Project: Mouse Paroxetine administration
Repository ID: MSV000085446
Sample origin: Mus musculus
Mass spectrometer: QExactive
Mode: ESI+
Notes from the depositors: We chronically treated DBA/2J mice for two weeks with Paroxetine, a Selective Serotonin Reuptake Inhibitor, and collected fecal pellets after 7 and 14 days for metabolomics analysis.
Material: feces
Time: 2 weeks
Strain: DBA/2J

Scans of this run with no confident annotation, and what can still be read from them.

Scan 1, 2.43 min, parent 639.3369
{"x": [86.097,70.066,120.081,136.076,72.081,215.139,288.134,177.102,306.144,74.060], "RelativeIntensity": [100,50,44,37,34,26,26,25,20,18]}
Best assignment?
Best ion formula, uncertain: C32H48N4NaO8+. Another ion of the same compound would help confirm this.

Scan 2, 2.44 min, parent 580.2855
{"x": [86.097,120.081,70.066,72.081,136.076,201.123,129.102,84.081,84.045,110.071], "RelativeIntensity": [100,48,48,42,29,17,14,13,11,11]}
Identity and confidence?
Small ions: 86.097 C5H12N+, 84.081 C5H10N+, 84.045 C4H6NO+, 72.081 C4H10N+, 70.066 C4H8N+. No confident formula. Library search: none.

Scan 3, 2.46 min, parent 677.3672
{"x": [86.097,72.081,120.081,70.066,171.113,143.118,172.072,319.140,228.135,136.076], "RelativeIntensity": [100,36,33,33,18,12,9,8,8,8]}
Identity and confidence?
Small ions: 86.097 C5H12N+, 72.081 C4H10N+, 70.066 C4H8N+. No confident formula. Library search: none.

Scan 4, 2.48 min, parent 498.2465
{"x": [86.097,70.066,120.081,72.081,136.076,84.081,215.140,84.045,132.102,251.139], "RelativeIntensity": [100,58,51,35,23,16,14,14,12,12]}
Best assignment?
Small ions: 86.097 C5H12N+, 84.081 C5H10N+, 84.045 C4H6NO+, 72.081 C4H10N+, 70.066 C4H8N+. No confident formula. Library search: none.

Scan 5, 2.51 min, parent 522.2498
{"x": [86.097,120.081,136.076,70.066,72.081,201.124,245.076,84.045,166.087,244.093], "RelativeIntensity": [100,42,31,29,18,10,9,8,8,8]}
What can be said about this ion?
Small ions: 86.097 C5H12N+, 84.045 C4H6NO+, 72.081 C4H10N+, 70.066 C4H8N+. No confident formula. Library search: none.

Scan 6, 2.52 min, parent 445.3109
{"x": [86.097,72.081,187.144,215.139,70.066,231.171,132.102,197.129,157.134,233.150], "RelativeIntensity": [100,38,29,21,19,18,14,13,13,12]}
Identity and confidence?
Small ions: 86.097 C5H12N+, 72.081 C4H10N+, 70.066 C4H8N+. No confident formula. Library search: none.

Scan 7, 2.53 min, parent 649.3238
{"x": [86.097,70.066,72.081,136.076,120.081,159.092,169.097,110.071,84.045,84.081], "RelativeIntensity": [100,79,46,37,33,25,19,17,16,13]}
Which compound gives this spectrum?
Small ions: 159.092 C10H11N2+, 86.097 C5H12N+, 84.081 C5H10N+, 84.045 C4H6NO+, 72.081 C4H10N+, 70.066 C4H8N+. No confident formula. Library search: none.

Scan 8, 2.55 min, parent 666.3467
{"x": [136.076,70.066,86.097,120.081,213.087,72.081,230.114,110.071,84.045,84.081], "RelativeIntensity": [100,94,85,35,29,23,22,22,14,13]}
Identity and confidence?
Small ions: 86.097 C5H12N+, 84.081 C5H10N+, 84.045 C4H6NO+, 72.081 C4H10N+, 70.066 C4H8N+. No confident formula. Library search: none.

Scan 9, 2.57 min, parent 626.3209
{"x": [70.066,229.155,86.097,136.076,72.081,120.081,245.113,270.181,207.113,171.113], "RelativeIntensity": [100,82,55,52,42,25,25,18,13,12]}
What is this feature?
Small ions: 86.097 C5H12N+, 72.081 C4H10N+, 70.066 C4H8N+. No confident formula. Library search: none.

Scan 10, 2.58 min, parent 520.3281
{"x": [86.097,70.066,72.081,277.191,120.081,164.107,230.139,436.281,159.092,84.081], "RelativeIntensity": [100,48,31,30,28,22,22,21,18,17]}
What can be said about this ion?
Small ions: 159.092 C10H11N2+, 86.097 C5H12N+, 84.081 C5H10N+, 72.081 C4H10N+, 70.066 C4H8N+. No confident formula. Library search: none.

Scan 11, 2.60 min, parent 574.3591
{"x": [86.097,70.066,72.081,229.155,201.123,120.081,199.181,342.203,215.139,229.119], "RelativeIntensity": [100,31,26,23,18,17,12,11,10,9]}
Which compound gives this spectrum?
Small ions: 86.097 C5H12N+, 72.081 C4H10N+, 70.066 C4H8N+. No confident formula. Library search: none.

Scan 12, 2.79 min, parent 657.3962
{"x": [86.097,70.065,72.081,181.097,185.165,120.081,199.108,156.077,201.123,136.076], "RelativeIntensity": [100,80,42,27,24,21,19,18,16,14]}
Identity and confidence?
Small ions: 86.097 C5H12N+, 72.081 C4H10N+, 70.065 C4H8N+. No confident formula. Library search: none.

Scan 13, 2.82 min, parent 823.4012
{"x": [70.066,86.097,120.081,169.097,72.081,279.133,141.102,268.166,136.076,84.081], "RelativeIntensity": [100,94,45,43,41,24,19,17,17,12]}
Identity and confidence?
Best ion formula, uncertain: C37H59N8O11S+.

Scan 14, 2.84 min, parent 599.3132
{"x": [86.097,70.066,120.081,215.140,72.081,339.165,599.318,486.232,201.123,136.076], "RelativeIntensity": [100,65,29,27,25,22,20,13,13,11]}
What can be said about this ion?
Ion C28H44N6NaO7+, likely [M+Na]+ of C28H44N6O7; structure open. A better scan would help confirm this.

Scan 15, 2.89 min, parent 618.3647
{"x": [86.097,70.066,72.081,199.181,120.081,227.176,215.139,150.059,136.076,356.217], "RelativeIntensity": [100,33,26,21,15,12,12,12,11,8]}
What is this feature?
Small ions: 86.097 C5H12N+, 72.081 C4H10N+, 70.066 C4H8N+. No confident formula. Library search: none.

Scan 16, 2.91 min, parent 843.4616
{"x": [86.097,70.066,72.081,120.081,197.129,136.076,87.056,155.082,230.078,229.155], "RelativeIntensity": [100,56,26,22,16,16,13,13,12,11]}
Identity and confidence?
Small ions: 87.056 C3H7N2O+, 86.097 C5H12N+, 72.081 C4H10N+, 70.066 C4H8N+. No confident formula. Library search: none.

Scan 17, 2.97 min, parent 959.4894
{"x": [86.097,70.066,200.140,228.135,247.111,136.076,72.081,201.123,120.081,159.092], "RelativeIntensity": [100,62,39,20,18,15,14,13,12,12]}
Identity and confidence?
Small ions: 86.097 C5H12N+, 72.081 C4H10N+, 70.066 C4H8N+. No confident formula. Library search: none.

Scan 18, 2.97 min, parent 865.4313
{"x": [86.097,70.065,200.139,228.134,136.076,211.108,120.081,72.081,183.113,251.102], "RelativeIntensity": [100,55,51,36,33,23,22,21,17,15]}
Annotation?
Small ions: 86.097 C5H12N+, 72.081 C4H10N+, 70.065 C4H8N+. No confident formula. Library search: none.

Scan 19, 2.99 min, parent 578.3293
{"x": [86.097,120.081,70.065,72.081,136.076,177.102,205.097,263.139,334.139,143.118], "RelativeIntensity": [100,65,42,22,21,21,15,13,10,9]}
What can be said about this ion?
Small ions: 86.097 C5H12N+, 72.081 C4H10N+, 70.065 C4H8N+. No confident formula. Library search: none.

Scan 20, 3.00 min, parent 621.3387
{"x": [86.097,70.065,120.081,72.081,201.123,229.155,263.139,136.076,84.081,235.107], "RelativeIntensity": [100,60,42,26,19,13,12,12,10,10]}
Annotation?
Ion C31H46N6NaO6+, likely [M+Na]+ of C31H46N6O6; structure open. Another ion of the same compound would help confirm this.

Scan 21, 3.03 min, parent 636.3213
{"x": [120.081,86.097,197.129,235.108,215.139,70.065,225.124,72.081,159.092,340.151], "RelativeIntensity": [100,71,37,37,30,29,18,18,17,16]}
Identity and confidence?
Best ion formula, uncertain: C30H46N5O10+.

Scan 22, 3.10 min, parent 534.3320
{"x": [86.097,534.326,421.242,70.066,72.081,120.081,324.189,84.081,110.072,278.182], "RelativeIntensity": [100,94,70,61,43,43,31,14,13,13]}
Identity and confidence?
Small ions: 86.097 C5H12N+, 84.081 C5H10N+, 72.081 C4H10N+, 70.066 C4H8N+. Candidate ion formulas, none certain: C32H44N3O4+ (score 0.21, explains 93%). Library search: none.

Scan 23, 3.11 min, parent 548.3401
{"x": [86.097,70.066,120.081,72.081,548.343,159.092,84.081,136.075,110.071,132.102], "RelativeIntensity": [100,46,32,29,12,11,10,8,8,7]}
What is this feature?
Ion C26H47N5NaO6+, likely [M+Na]+ of C26H47N5O6; structure open. Another ion of the same compound would help confirm this.

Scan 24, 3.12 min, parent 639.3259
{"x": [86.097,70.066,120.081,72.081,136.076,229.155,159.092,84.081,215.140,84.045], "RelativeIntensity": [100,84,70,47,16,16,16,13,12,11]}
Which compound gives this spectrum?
Small ions: 159.092 C10H11N2+, 136.076 C8H10NO+, 86.097 C5H12N+, 84.081 C5H10N+, 84.045 C4H6NO+, 72.081 C4H10N+, 70.066 C4H8N+. No confident formula. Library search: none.

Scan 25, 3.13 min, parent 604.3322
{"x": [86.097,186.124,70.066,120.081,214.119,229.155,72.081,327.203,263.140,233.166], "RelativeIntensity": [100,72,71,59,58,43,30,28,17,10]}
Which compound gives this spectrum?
Small ions: 86.097 C5H12N+, 72.081 C4H10N+, 70.066 C4H8N+. No confident formula. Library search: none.

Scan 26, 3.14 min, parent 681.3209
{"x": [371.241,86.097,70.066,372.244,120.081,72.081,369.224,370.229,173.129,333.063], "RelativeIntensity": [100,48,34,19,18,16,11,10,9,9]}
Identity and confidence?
Small ions: 86.097 C5H12N+, 72.081 C4H10N+, 70.066 C4H8N+. No confident formula. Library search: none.

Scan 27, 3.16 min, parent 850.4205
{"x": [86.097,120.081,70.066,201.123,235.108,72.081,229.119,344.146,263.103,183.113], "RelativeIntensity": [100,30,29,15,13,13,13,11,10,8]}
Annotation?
Small ions: 86.097 C5H12N+, 72.081 C4H10N+, 70.066 C4H8N+. No confident formula. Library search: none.

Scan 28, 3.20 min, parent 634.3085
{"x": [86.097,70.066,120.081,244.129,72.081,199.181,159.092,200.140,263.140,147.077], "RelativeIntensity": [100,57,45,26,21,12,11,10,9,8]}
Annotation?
Small ions: 159.092 C10H11N2+, 86.097 C5H12N+, 72.081 C4H10N+, 70.066 C4H8N+. No confident formula. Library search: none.

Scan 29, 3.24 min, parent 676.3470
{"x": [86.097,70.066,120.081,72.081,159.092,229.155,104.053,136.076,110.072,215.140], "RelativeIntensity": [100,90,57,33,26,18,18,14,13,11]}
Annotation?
Small ions: 159.092 C10H11N2+, 136.076 C8H10NO+, 86.097 C5H12N+, 72.081 C4H10N+, 70.066 C4H8N+. No confident formula. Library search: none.

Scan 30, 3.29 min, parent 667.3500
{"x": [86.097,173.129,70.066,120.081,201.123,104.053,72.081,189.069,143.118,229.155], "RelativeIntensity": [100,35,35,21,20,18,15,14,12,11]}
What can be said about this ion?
Ion C31H51N6O8S+, likely [M+H]+ of C31H50N6O8S; structure open.
